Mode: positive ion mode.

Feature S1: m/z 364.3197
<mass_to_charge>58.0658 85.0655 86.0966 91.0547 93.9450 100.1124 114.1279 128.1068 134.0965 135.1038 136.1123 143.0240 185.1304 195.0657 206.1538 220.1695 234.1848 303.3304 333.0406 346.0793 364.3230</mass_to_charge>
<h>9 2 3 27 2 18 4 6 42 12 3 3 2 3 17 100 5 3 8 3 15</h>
<label>"C3H8N+" "" "" "C7H7+" "" "C6H14N+" "" "C7H14NO+" "C9H12N+" "C9H13N+•" "" "" "" "" "C13H20NO+" "C14H22NO+" "C15H24NO+" "" "" "" "precursor"</label>
Annotation: Best ion formula, uncertain: C23H42NO2+. A better scan would help confirm this. Estimated probability 0.87. Elutes at 4.4 min.

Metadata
Source: Streptomyces sp.
Instrument: Q Exactive HF
Data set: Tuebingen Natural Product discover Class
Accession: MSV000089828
